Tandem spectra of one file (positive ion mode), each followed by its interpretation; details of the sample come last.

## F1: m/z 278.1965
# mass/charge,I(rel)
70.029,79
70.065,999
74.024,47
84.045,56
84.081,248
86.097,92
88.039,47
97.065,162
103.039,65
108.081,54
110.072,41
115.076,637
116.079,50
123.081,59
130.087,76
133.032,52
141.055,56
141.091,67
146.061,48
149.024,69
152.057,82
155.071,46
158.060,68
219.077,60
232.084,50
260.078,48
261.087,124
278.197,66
Tentative composition C13H28NO5+. This spectrum alone may not be enough to confirm it. Estimated probability 0.61. Retention time: 0.5 min.
Fragment ions: 278.197: precursor; 141.091: C8H13O2+ (loss of C5H15NO3); 141.055: C7H9O3+ (loss of C6H19NO2); 115.076: C6H11O2+ (loss of C7H17NO3); 103.039: C4H7O3+ (loss of C9H21NO2); 97.065: C6H9O+ (loss of C7H19NO4)

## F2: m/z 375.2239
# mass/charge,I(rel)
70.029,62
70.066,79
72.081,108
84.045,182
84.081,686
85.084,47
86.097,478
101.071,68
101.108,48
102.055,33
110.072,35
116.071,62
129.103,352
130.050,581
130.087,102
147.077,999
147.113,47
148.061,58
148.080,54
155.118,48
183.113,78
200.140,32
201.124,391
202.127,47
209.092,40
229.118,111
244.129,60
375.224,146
[M+H]+ of C16H30N4O6; a weak lead is aspartylisoleucyllysine, CCC(C)C(NC(=O)C(N)CC(=O)O)C(=O)NC(CCCCN)C(=O)O or something close to it. Estimated probability 0.51. Retention time: 0.5 min.
Fragment ions: 375.224: precursor; 244.129: C10H18N3O4+ (loss of C6H13NO2); 229.118: C10H17N2O4+ (loss of C6H14N2O2); 201.124: C9H17N2O3+ (loss of C7H14N2O3); 183.113: C9H15N2O2+ (loss of C7H16N2O4); 155.118: C8H15N2O+; 148.061: C5H10NO4+; 147.113: C6H15N2O2+; 147.077: C5H11N2O3+; 130.087: C6H12NO2+; 130.050: C5H8NO3+; 129.103: C6H13N2O+; 116.071: C5H10NO2+; 101.108: C5H13N2+; 101.071: C4H9N2O+; 86.097: C5H12N+; 84.081: C5H10N+; 84.045: C4H6NO+; 72.081: C4H10N+; 70.066: C4H8N+; 70.029: C3H4NO+

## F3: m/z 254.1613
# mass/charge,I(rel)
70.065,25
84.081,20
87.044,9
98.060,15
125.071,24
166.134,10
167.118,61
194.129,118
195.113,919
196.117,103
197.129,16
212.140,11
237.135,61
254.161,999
[M+H]+ of C11H19N5O2; a weak lead is Verpacamide A, NC(N)=NCCCC1NC(=O)C2CCCN2C1=O or something close to it. Class: Carboxylic acids and derivatives. Estimated probability 0.60. Retention time: 0.4 min.
Fragment ions: 254.161: precursor; 237.135: C11H17N4O2+ (loss of NH3); 195.113: C10H15N2O2+ (loss of CH5N3); 194.129: C10H16N3O+ (loss of CH4N2O); 167.118: C9H15N2O+ (loss of C2H5N3O)
Chance of each structure for C11H19N5O2 [M+H]+: 0.60 Verpacamide A, NC(N)=NCCCC1NC(=O)C2CCCN2C1=O; 0.40 something else

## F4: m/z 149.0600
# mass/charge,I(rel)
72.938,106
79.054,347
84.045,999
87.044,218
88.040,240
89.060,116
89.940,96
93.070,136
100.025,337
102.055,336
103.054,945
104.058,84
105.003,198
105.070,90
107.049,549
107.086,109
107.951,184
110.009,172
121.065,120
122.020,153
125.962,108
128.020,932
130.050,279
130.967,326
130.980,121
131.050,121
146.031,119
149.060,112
C9H9O2+; most likely C9H8O2 as [M+H]+. No structure assigned. Some main peaks are unassigned, so the spectrum may be mixed. Retention time: 0.5 min.

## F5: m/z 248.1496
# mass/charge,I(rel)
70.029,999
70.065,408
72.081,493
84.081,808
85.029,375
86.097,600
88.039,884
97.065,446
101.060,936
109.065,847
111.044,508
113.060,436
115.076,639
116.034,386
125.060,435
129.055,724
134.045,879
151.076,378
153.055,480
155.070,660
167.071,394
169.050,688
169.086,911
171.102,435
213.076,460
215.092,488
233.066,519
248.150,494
Tentative composition C11H22NO5+. This scan alone may not settle the call. Estimated probability 0.81. Retention time: 0.5 min.
Fragment ions: 248.150: precursor; 171.102: C9H15O3+ (loss of C2H7NO2); 169.086: C9H13O3+ (loss of C2H9NO2); 167.071: C9H11O3+ (loss of C2H11NO2); 155.070: C8H11O3+ (loss of C3H11NO2); 153.055: C8H9O3+ (loss of C3H13NO2); 151.076: C9H11O2+ (loss of C2H11NO3); 134.045: C4H8NO4+ (loss of C7H14O); 129.055: C6H9O3+ (loss of C5H13NO2); 125.060: C7H9O2+ (loss of C4H13NO3); 116.034: C4H6NO3+ (loss of C7H16O2); 115.076: C6H11O2+ (loss of C5H11NO3); 113.060: C6H9O2+ (loss of C5H13NO3); 111.044: C6H7O2+ (loss of C5H15NO3); 109.065: C7H9O+ (loss of C4H13NO4); 101.060: C5H9O2+ (loss of C6H13NO3); 97.065: C6H9O+ (loss of C5H13NO4); 88.039: C3H6NO2+ (loss of C8H16O3); 86.097: C5H12N+ (loss of C6H10O5); 85.029: C4H5O2+ (loss of C7H17NO3); 84.081: C5H10N+ (loss of C6H12O5); 72.081: C4H10N+ (loss of C7H12O5); 70.065: C4H8N+ (loss of C7H14O5); 70.029: C3H4NO+ (loss of C8H18O4)

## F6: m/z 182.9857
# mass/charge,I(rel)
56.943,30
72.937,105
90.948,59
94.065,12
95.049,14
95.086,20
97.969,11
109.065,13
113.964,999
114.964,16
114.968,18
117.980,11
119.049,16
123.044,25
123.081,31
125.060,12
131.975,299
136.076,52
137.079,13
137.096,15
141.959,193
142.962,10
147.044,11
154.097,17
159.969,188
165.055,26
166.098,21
Reads as inorganic or metal-containing ion. Estimated probability 0.80. Retention time: 0.5 min.

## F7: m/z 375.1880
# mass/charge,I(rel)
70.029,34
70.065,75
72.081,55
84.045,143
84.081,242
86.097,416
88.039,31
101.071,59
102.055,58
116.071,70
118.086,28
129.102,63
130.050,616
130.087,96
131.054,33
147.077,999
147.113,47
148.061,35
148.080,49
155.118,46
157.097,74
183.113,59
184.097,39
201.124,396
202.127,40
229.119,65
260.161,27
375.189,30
[M+H]+ of C15H26N4O7; a weak lead is Leu-Asp-Gln, CC(C)CC(N)C(=O)NC(CC(=O)O)C(=O)NC(CCC(N)=O)C(=O)O or something close to it. Estimated probability 0.51. Retention time: 0.5 min.
Fragment ions: 375.189: precursor; 229.119: C10H17N2O4+ (loss of C5H10N2O3); 201.124: C9H17N2O3+ (loss of C6H10N2O4); 183.113: C9H15N2O2+ (loss of C6H12N2O5); 157.097: C7H13N2O2+; 155.118: C8H15N2O+; 147.113: C6H15N2O2+; 147.077: C5H11N2O3+; 130.087: C6H12NO2+; 130.050: C5H8NO3+; 129.102: C6H13N2O+; 116.071: C5H10NO2+; 102.055: C4H8NO2+; 101.071: C4H9N2O+; 86.097: C5H12N+; 84.081: C5H10N+; 84.045: C4H6NO+; 72.081: C4H10N+; 70.065: C4H8N+

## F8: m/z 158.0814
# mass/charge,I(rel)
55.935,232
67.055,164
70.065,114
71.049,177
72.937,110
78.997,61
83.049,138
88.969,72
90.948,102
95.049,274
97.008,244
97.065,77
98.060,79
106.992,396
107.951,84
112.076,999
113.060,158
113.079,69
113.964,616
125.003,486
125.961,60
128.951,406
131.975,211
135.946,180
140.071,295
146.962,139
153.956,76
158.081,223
C7H12NO3+; most likely C7H11NO3 as [M+H]+. No structure assigned. Some main peaks are unassigned, so the spectrum may be mixed. Retention time: 0.4 min.

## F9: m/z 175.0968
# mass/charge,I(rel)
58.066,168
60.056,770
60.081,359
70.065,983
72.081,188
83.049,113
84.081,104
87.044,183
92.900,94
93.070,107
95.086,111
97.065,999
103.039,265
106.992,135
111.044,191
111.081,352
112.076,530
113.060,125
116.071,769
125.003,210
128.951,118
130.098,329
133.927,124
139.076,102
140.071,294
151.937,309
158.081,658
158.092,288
Neutral losses: 2 H2O to 139.076, CH2O2 + H2O to 111.081. By mass alone: 158.092 C6H12N3O2+, 116.071 C5H10NO2+, 113.060 C6H9O2+, 112.076 C6H10NO+, 111.081 C7H11O+, 103.039 C4H7O3+, 97.065 C6H9O+, 95.086 C7H11+, 87.044 C4H7O2+, 84.081 C5H10N+, 83.049 C5H7O+, 72.081 C4H10N+, 70.065 C4H8N+, 58.066 C3H8N+. Possible markers: 70.065 (proline immonium). Retention time: 0.4 min.

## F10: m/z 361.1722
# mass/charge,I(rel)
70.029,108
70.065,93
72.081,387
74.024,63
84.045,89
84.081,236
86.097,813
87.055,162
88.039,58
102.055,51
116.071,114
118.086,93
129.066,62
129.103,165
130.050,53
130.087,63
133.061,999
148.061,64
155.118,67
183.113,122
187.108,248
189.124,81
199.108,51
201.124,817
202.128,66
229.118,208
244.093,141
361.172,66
C14H25N4O7+; most likely C14H24N4O7 as [M+H]+. No structure assigned. Estimated probability 0.89. Retention time: 0.4 min.
Fragment ions: 361.172: precursor; 244.093: C9H14N3O5+ (loss of C5H11NO2); 229.118: C10H17N2O4+ (loss of C4H8N2O3); 201.124: C9H17N2O3+ (loss of C5H8N2O4); 199.108: C9H15N2O3+ (loss of C5H10N2O4); 189.124: C8H17N2O3+ (loss of C6H8N2O4); 187.108: C8H15N2O3+ (loss of C6H10N2O4); 183.113: C9H15N2O2+ (loss of C5H10N2O5); 155.118: C8H15N2O+; 148.061: C5H10NO4+; 133.061: C4H9N2O3+; 130.087: C6H12NO2+; 130.050: C5H8NO3+; 129.103: C6H13N2O+; 129.066: C5H9N2O2+; 118.086: C5H12NO2+; 116.071: C5H10NO2+; 102.055: C4H8NO2+; 88.039: C3H6NO2+; 87.055: C3H7N2O+; 86.097: C5H12N+; 84.081: C5H10N+; 84.045: C4H6NO+; 74.024: C2H4NO2+; 72.081: C4H10N+; 70.065: C4H8N+; 70.029: C3H4NO+

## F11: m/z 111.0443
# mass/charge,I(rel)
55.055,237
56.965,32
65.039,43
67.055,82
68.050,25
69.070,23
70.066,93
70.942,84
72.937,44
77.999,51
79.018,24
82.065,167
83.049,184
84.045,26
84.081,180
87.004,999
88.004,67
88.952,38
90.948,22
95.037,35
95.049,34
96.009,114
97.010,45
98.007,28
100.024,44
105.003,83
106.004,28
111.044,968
Neutral losses: CO to 83.049. By mass alone: 83.049 C5H7O+, 67.055 C5H7+, 55.055 C4H7+. Retention time: 0.4 min.

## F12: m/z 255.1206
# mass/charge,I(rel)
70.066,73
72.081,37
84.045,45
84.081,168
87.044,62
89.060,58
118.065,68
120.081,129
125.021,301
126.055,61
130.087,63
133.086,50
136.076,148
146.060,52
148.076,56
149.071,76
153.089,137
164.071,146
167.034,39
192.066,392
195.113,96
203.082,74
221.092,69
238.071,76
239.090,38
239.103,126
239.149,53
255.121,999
By mass alone: 136.076 C8H10NO+, 133.086 C6H13O3+, 130.087 C6H12NO2+, 120.081 C8H10N+, 118.065 C8H8N+, 89.060 C4H9O2+, 87.044 C4H7O2+, 84.081 C5H10N+, 84.045 C4H6NO+, 72.081 C4H10N+, 70.066 C4H8N+. Possible markers: 136.076 (tyrosine immonium), 120.081 (phenylalanine immonium), 84.081 (lysine or pipecolate immonium). Retention time: 0.5 min.

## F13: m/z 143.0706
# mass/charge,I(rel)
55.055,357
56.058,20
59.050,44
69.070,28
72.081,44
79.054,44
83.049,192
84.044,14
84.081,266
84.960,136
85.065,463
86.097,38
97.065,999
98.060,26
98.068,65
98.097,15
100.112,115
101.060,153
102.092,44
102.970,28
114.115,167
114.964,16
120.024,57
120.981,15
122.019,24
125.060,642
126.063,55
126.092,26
Neutral losses: H2O to 125.060, C2H2O to 101.060, CH2O2 to 97.065, C2H4O2 to 83.049. By mass alone: 125.060 C7H9O2+, 85.065 C5H9O+, 83.049 C5H7O+, 55.055 C4H7+. Retention time: 0.5 min.

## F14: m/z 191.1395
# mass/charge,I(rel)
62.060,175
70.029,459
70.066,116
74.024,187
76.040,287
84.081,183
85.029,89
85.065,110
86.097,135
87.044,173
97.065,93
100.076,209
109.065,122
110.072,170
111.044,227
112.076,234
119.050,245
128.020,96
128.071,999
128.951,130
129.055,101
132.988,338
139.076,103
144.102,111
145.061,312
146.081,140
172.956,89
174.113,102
C8H19N2O3+; most likely C8H15NO3 as [M+NH4]+. No structure assigned. Estimated probability 0.74. Retention time: 0.5 min.
Fragment ions: 174.113: C8H16NO3+ (loss of NH3); 146.081: C6H12NO3+ (loss of C2H7N); 144.102: C7H14NO2+ (loss of CH5NO); 128.071: C6H10NO2+ (loss of C2H9NO); 112.076: C6H10NO+ (loss of C2H9NO2); 109.065: C7H9O+ (loss of CH10N2O2); 100.076: C5H10NO+ (loss of C3H9NO2); 97.065: C6H9O+ (loss of C2H10N2O2); 87.044: C4H7O2+ (loss of C4H12N2O); 86.097: C5H12N+ (loss of C3H7NO3); 85.065: C5H9O+ (loss of C3H10N2O2); 85.029: C4H5O2+ (loss of C4H14N2O); 84.081: C5H10N+ (loss of C3H9NO3); 76.040: C2H6NO2+ (loss of C6H13NO); 74.024: C2H4NO2+ (loss of C6H15NO); 70.066: C4H8N+ (loss of C4H11NO3); 70.029: C3H4NO+ (loss of C5H15NO2); 62.060: C2H8NO+ (loss of C6H11NO2)

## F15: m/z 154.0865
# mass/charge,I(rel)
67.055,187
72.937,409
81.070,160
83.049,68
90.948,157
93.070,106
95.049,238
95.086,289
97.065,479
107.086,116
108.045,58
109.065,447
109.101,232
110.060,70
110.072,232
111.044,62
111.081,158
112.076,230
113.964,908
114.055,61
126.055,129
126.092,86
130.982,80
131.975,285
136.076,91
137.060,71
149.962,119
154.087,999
Ion formula C8H12NO2+; adduct and structure open. Retention time: 0.5 min.

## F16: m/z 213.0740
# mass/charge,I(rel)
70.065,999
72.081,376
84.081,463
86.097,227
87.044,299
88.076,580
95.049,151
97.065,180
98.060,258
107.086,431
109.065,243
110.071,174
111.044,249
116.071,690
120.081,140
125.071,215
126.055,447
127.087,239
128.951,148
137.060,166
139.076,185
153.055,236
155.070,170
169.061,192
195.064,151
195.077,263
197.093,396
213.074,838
Tentative composition C6H14KN4O2+. This spectrum alone may not be enough to confirm it. Estimated probability 0.64. Retention time: 0.5 min.
Fragment ions: 213.074: precursor; 195.064: C6H12KN4O+ (loss of H2O); 155.070: C4H12KN4+ (loss of C2H2O2); 153.055: C4H10KN4+ (loss of C2H4O2); 127.087: C6H11N2O+ (loss of H3KN2O); 125.071: C6H9N2O+ (loss of H5KN2O); 116.071: C5H10NO2+ (loss of CH4KN3); 110.071: C5H8N3+ (loss of CH6KNO2); 98.060: C5H8NO+ (loss of CH6KN3O); 88.076: C4H10NO+ (loss of C2H4KN3O); 87.044: C4H7O2+ (loss of C2H7KN4); 86.097: C5H12N+ (loss of CH2KN3O2); 84.081: C5H10N+ (loss of CH4KN3O2); 72.081: C4H10N+ (loss of C2H4KN3O2); 70.065: C4H8N+ (loss of C2H6KN3O2)
Chance of each structure for C6H14N4O2 [M+K]+: 0.31 Arginine, NC(N)=NCCCC(N)C(=O)O; 0.69 something else

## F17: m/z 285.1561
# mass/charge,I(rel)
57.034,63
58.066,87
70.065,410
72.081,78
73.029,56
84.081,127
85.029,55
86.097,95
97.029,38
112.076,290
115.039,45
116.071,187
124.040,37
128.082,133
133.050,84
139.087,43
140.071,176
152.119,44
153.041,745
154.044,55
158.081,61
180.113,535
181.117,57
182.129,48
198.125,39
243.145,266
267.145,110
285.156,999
C12H21N4O4+; most likely C12H20N4O4 as [M+H]+. No structure assigned. Class: Carboxylic acids and derivatives. Estimated probability 0.82. Retention time: 0.4 min.
Fragment ions: 285.156: precursor; 267.145: C12H19N4O3+ (loss of H2O); 243.145: C10H19N4O3+ (loss of C2H2O); 198.125: C9H16N3O2+ (loss of C3H5NO2); 182.129: C9H16N3O+ (loss of C3H5NO3); 180.113: C9H14N3O+ (loss of C3H7NO3); 158.081: C7H12NO3+ (loss of C5H9N3O); 153.041: C5H5N4O2+ (loss of C7H16O2); 152.119: C8H14N3+ (loss of C4H7NO4); 140.071: C7H10NO2+ (loss of C5H11N3O2); 139.087: C7H11N2O+ (loss of C5H10N2O3); 133.050: C5H9O4+ (loss of C7H12N4); 128.082: C5H10N3O+ (loss of C7H11NO3); 124.040: C6H6NO2+ (loss of C6H15N3O2); 116.071: C5H10NO2+ (loss of C7H11N3O2); 115.039: C5H7O3+ (loss of C7H14N4O); 112.076: C6H10NO+ (loss of C6H11N3O3); 97.029: C5H5O2+ (loss of C7H16N4O2); 86.097: C5H12N+ (loss of C7H9N3O4); 85.029: C4H5O2+; 84.081: C5H10N+; 73.029: C3H5O2+; 72.081: C4H10N+; 70.065: C4H8N+; 58.066: C3H8N+; 57.034: C3H5O+

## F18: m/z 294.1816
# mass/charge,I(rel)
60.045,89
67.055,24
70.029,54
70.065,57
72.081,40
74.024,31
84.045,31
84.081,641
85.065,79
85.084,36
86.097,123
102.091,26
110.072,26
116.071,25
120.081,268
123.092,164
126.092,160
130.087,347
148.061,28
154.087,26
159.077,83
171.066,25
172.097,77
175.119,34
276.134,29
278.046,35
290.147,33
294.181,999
Tentative composition C15H24N3O3+. Class: Carboxylic acids and derivatives. Estimated probability 0.66. Retention time: 0.5 min.
Fragment ions: 294.181: precursor; 172.097: C8H14NO3+ (loss of C7H10N2); 159.077: C6H11N2O3+ (loss of C9H13N); 154.087: C8H12NO2+ (loss of C7H12N2O); 130.087: C6H12NO2+ (loss of C9H12N2O); 126.092: C7H12NO+ (loss of C8H12N2O2); 120.081: C8H10N+ (loss of C7H14N2O3); 110.072: C5H8N3+ (loss of C10H16O3); 102.091: C5H12NO+ (loss of C10H12N2O2); 86.097: C5H12N+; 85.065: C5H9O+; 84.081: C5H10N+; 84.045: C4H6NO+; 74.024: C2H4NO2+; 72.081: C4H10N+; 70.065: C4H8N+; 70.029: C3H4NO+; 60.045: C2H6NO+
Chance of each structure for C15H23N3O3 [M+H]+: 0.41 phenylalanyllysine, NCCCCC(NC(=O)C(N)Cc1ccccc1)C(=O)O; 0.59 something else

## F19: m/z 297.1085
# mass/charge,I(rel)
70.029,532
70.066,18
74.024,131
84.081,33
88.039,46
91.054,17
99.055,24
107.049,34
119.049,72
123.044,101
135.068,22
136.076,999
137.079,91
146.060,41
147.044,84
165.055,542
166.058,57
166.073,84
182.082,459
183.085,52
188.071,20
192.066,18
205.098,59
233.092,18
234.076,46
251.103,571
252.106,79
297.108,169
Tentatively NC(CC(=O)NC(Cc1ccc(O)cc1)C(=O)O)C(=O)O (C13H16N2O6, [M+H]+). Estimated probability 0.62. Retention time: 0.5 min.
Fragment ions: 297.108: precursor; 251.103: C12H15N2O4+ (loss of CH2O2); 234.076: C12H12NO4+ (loss of CH5NO2); 205.098: C11H13N2O2+ (loss of C2H4O4); 182.082: C9H12NO3+ (loss of C4H5NO3); 165.055: C9H9O3+ (loss of C4H8N2O3); 147.044: C9H7O2+ (loss of C4H10N2O4); 146.060: C9H8NO+ (loss of C4H9NO5); 136.076: C8H10NO+ (loss of C5H7NO5); 123.044: C7H7O2+ (loss of C6H10N2O4); 119.049: C8H7O+ (loss of C5H10N2O5); 88.039: C3H6NO2+; 74.024: C2H4NO2+; 70.029: C3H4NO+
Chance of each structure for C13H16N2O6 [M+H]+: 0.62 NC(CC(=O)NC(Cc1ccc(O)cc1)C(=O)O)C(=O)O; 0.09 Aspartyltyrosine, NC(CC(=O)O)C(=O)NC(Cc1ccc(O)cc1)C(=O)O; 0.29 something else

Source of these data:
Source: Mus musculus
Acquired on: Q Exactive
This injection: treatment: mono-colonized with Bacteroides massiliensis; material: feces
Project: Mono-Colonized GF Reporter Mice
